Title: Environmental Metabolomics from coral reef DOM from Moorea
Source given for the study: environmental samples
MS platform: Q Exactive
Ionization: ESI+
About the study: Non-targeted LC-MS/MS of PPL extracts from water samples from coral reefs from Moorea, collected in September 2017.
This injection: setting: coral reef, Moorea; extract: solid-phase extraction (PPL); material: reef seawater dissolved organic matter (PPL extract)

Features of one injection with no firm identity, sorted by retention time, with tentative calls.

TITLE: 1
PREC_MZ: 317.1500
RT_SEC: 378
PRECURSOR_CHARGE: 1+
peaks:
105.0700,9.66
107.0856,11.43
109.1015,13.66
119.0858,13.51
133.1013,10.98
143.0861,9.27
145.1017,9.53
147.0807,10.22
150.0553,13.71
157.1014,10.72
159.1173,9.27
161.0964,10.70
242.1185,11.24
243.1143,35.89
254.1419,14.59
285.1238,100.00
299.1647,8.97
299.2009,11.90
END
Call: Precursor loses CH4O to 285.1238, C2H5NO2 to 242.1185. Fragment formulas: 285.1238 C16H17N2O3+, 242.1185 C15H16NO2+, 150.0553 C8H8NO2+, 119.0858 C9H11+, 109.1015 C8H13+, 107.0856 C8H11+. Likely formula C17H20N2O4 ([M+H]+, ion C17H21N2O4+). (p = 0.86)

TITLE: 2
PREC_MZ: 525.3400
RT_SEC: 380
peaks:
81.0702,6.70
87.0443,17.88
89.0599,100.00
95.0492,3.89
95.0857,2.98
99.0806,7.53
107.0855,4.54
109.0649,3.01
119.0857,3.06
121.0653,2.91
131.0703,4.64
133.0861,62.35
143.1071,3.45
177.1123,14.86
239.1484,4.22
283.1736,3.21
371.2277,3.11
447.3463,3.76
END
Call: Small ions: 133.0861 C6H13O3+, 99.0806 C6H11O+, 89.0599 C4H9O2+, 87.0443 C4H7O2+, 81.0702 C6H9+. Commonly read as 133.0861 (polyethylene glycol unit), 89.0599 (polyethylene glycol unit), though other structures fit.

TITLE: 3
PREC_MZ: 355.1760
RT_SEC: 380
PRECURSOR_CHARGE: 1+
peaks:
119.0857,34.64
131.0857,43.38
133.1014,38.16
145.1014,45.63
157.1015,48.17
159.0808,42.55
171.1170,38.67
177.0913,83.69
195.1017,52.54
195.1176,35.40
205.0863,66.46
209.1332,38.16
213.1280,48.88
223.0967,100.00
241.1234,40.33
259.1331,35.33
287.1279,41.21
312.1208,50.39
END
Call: Fragments: 223.0967 C12H15O4+, 177.0913 C11H13O2+. Ion formula probably C18H27O7+. (p = 0.72)

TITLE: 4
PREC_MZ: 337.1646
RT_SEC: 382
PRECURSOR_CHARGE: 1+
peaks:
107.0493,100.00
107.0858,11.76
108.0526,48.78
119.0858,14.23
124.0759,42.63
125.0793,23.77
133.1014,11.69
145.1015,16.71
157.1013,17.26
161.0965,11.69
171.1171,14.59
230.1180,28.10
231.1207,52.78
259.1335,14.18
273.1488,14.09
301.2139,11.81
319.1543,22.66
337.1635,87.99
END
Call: Precursor loses H2O to 319.1543, CH2O2 + H2O to 273.1488, C6H12O6 to 157.1013. Peaks explained: 319.1543 C18H23O5+, 157.1013 C12H13+, 107.0493 C7H7O+. Likely formula C18H24O6 ([M+H]+, ion C18H25O6+). (p = 0.74).
Ranked candidates for C18H24O6 [M+H]+: CC(O)C1OC(=O)CC2C3(C)CCCC4(C)C(=O)OC(C43)C3OC132 (in silico) 7%; CC1C2OC(=O)C3C(=O)C(C)(O)OC2C2CCCCC2C1(C)C3=O 4%; not listed 89%

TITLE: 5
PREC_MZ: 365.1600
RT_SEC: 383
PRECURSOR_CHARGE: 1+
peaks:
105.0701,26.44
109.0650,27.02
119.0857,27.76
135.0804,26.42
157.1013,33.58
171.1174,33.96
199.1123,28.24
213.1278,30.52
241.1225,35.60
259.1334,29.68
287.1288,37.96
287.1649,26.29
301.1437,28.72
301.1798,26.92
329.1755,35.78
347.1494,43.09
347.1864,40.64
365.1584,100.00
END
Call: Precursor loses H2O to 347.1494, CH2O2 + H2O to 301.1437. Likely formula C19H24O7 ([M+H]+, ion C19H25O7+). (p = 0.85)

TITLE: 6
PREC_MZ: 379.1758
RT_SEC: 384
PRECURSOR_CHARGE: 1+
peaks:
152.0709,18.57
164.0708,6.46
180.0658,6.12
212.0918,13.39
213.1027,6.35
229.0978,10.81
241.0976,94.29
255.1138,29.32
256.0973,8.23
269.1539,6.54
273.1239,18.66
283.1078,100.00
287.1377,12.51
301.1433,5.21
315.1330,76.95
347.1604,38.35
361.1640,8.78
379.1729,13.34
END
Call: The ion is C20H27O7+. A better scan would help confirm this. Much of the strong signal is not assigned to this ion.

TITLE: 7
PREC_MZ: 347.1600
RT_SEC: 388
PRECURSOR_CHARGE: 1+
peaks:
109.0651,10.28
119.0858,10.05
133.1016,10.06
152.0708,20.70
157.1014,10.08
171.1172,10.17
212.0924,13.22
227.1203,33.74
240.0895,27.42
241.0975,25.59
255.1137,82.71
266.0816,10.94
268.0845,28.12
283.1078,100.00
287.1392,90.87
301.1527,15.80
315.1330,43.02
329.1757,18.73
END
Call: Precursor loses CH4O to 315.1330, C2H4O2 to 287.1392. Fragment formulas: 287.1392 C16H19N2O3+, 283.1078 C16H15N2O3+, 255.1137 C15H15N2O2+, 241.0975 C14H13N2O2+, 212.0924 C10H14NO4+, 152.0708 C8H10NO2+. Likely formula C18H22N2O5 ([M+H]+, ion C18H23N2O5+). (p = 0.86)

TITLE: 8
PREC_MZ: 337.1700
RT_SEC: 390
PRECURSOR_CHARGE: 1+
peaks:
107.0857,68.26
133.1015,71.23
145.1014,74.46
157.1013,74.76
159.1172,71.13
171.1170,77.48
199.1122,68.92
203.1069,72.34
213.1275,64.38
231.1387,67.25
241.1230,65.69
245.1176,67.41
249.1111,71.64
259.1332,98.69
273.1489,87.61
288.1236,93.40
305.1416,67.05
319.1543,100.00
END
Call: Likely calcium adduct ion: CaC14H32NO3Cl+. (p = 0.60)

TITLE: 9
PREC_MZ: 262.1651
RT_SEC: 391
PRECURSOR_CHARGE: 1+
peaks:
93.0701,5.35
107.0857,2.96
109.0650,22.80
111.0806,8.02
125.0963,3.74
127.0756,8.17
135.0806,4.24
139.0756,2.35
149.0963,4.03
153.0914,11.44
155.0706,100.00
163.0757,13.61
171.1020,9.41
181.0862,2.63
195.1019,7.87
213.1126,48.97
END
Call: Main product ions: 213.1126 C11H17O4+, 171.1020 C9H15O3+, 163.0757 C10H11O2+, 153.0914 C9H13O2+, 127.0756 C7H11O2+, 109.0650 C7H9O+. Likely formula C12H20O5 ([M+NH4]+, ion C12H24NO5+). Much of the strong signal is not assigned to this ion.

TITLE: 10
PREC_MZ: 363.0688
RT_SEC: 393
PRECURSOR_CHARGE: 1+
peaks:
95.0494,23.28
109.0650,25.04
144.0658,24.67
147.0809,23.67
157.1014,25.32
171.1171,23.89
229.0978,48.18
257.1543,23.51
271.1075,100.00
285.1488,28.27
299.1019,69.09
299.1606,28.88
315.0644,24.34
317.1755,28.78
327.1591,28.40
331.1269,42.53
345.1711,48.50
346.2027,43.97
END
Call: Precursor loses CH4S to 315.0644. Ion formula probably C13H19N2O6S2+. A better scan would help confirm this.

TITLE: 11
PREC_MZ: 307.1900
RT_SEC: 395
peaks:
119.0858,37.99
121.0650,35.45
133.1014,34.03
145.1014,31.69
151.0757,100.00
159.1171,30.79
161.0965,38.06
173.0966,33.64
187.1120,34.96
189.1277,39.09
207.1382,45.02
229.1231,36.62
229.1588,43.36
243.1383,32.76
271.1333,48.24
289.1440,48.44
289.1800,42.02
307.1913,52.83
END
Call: Precursor loses H2O to 289.1800. Ion formula probably C18H27O4+. A better scan would help confirm this. (p = 0.86)

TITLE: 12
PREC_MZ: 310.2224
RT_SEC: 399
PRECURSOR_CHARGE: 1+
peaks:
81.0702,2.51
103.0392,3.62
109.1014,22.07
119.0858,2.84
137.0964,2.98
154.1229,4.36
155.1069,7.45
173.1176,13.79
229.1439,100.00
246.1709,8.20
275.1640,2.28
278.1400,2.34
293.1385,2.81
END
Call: Likely formula C14H28O6 ([M+NH4]+, ion C14H32NO6+). A better scan would help confirm this. (p = 0.84)

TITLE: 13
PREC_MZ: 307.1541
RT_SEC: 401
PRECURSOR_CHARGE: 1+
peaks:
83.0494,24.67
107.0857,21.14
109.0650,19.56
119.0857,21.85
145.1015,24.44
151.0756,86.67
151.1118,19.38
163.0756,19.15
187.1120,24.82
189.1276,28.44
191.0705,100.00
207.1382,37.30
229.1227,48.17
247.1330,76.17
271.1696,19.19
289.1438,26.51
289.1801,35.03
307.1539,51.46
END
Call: Precursor loses H2O to 289.1438, C2H4O2 to 247.1330. The ion is C17H23O5+. A better scan would help confirm this. (p = 0.94)

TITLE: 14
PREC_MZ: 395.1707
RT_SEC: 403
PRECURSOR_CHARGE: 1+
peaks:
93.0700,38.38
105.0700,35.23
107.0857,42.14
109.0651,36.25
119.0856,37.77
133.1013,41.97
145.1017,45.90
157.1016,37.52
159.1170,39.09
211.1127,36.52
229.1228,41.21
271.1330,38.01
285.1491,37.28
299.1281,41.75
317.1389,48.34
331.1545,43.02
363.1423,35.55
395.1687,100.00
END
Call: Precursor loses CH2O2 + H2O to 331.1545. Fragment formulas: 331.1545 C19H23O5+, 317.1389 C18H21O5+, 299.1281 C18H19O4+, 229.1228 C15H17O2+, 133.1013 C10H13+, 107.0857 C8H11+. Likely formula C20H26O8 ([M+H]+, ion C20H27O8+). (p = 0.88)

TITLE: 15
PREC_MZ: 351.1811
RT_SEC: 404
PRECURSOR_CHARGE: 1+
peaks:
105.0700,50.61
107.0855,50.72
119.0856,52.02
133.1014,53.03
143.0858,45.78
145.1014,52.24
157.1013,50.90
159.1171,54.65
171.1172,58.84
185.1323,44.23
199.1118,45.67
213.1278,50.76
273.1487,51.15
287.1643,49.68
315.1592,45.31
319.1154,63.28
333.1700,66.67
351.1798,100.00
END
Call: Precursor loses H2O to 333.1700, 2 H2O to 315.1592, CH2O2 + H2O to 287.1643, C6H12O6 to 171.1172. Likely formula C19H26O6 ([M+H]+, ion C19H27O6+). (p = 0.84)

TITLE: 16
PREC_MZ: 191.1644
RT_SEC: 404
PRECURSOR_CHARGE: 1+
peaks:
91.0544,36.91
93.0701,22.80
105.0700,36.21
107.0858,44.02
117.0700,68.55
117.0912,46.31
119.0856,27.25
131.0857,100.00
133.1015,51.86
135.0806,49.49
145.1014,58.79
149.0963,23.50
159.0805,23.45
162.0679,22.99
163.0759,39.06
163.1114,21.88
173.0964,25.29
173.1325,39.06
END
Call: Fragments: 117.0912 C6H13O2+, 107.0858 C8H11+. Likely formula C10H22O3 ([M+H]+, ion C10H23O3+). Much of the strong signal is not assigned to this ion.

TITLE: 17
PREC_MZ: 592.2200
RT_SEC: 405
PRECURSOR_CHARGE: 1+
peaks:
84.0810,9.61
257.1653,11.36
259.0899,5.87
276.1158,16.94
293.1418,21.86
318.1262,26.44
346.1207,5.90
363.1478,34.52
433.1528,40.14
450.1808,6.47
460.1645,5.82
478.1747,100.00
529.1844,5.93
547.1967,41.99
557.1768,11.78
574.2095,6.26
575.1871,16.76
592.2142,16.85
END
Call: Small ions: 84.0810 C5H10N+.

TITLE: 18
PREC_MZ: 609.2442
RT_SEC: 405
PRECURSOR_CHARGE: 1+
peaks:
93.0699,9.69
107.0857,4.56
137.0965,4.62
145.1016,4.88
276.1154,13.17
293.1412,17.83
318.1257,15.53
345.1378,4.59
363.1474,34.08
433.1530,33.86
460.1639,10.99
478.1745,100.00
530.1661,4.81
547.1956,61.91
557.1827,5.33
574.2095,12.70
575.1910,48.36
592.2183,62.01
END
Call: Precursor loses NH3 to 592.2183. Small ions: 93.0699 C7H9+. Tentative formulas, best first: C32H37N2O10+ (84% of fragment height); C24H41N4O12S+ (86% of fragment height).

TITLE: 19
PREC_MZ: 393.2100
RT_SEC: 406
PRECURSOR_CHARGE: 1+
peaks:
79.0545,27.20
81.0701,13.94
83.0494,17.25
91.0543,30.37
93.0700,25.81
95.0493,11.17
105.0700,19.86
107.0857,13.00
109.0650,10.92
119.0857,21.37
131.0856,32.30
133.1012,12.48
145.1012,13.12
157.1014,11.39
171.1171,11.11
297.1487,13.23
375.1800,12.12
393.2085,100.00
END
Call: Tentative formulas, best first: C22H33O4S+ (96% of fragment height); C16H34NaO9+ (87% of fragment height). Top candidate: [M+H]+ of C22H32O4S. Assuming C22H33O4S+: peaks explained: 131.0856 C10H11+, 91.0543 C7H7+, 79.0545 C6H7+.

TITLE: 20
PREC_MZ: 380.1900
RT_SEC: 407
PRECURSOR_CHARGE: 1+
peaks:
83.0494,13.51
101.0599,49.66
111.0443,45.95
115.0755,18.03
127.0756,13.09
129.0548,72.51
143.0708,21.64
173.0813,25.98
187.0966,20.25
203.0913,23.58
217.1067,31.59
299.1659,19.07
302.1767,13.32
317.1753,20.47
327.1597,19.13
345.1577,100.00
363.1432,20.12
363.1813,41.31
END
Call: Fragment formulas: 217.1067 C10H17O5+, 203.0913 C9H15O5+, 173.0813 C8H13O4+, 129.0548 C6H9O3+, 111.0443 C6H7O2+, 101.0599 C5H9O2+. Likely formula C16H26O9 ([M+NH4]+, ion C16H30NO9+). Likely class: Glycerolipids. (p = 0.95)

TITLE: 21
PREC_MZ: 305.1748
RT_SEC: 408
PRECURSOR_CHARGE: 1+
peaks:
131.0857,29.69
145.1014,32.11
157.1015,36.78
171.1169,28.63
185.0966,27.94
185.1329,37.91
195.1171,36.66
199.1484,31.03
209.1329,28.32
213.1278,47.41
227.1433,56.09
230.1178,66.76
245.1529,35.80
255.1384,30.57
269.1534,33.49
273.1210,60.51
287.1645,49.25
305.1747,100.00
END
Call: Precursor loses H2O to 287.1645, 2 H2O to 269.1534, C2H4O2 to 245.1529. Fragment formulas: 287.1645 C18H23O3+, 227.1433 C16H19O+, 213.1278 C15H17O+, 195.1171 C15H15+, 185.1329 C14H17+, 157.1015 C12H13+. The ion is C18H25O4+. (p = 0.95)

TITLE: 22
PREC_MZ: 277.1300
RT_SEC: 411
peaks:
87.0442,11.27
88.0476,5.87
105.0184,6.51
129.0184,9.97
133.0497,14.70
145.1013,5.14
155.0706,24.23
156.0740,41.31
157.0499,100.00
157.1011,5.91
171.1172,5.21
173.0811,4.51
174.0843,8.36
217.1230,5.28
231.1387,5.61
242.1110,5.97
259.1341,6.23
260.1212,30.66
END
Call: Main product ions: 157.0499 C7H9O4+, 155.0706 C8H11O3+. [M+H]+ of C12H20O7; a weak lead is Triethyl citrate, CCOC(=O)CC(O)(CC(=O)OCC)C(=O)OCC or something close to it. (p = 0.58).
Ranked candidates for C12H20O7 [M+H]+: Triethyl citrate, CCOC(=O)CC(O)(CC(=O)OCC)C(=O)OCC 20%; not listed 80%

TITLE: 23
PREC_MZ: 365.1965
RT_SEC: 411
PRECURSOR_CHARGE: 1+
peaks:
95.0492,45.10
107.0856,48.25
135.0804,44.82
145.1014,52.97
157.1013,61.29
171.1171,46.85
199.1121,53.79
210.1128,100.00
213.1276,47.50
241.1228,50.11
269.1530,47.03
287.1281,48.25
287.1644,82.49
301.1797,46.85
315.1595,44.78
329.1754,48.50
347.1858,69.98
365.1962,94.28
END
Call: Precursor loses H2O to 347.1858, 2 H2O to 329.1754, CH2O2 + H2O to 301.1797. Fragments: 347.1858 C20H27O5+, 329.1754 C20H25O4+, 287.1644 C18H23O3+, 199.1121 C14H15O+, 157.1013 C12H13+, 107.0856 C8H11+. Likely formula C20H28O6 ([M+H]+, ion C20H29O6+). (p = 0.86)

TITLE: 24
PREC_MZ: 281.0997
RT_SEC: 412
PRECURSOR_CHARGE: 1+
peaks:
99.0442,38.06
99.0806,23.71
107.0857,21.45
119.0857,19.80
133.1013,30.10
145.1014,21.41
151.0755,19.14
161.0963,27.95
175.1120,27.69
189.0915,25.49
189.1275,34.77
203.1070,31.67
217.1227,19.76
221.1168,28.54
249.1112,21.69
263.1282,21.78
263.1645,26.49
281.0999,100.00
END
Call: Likely formula C12H18O6 ([M+Na]+, ion C12H18NaO6+). A better scan would help confirm this. (p = 0.75)

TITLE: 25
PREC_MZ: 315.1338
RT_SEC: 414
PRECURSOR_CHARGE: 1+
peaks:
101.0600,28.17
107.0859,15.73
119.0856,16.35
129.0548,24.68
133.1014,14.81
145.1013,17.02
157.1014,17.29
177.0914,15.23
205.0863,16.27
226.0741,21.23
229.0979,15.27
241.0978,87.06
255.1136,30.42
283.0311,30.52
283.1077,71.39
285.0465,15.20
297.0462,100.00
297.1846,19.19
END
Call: Precursor loses CH4O to 283.1077, C2H4O2 to 255.1136. Ion formula probably C17H19N2O4+. A better scan would help confirm this. (p = 0.88).
Ranked candidates for C17H18N2O4 [M+H]+: DMCM, CCc1c(C(=O)OC)ncc2[nH]c3cc(OC)c(OC)cc3c12 30%; COC(=O)C=C1c2[nH]c3cc(OC)ccc3c2CCN1C(C)=O 19%; COC(=O)CCc1ncc(OC)c2c1[nH]c1c(OC)cccc12 (in silico) 3%; not listed 48%
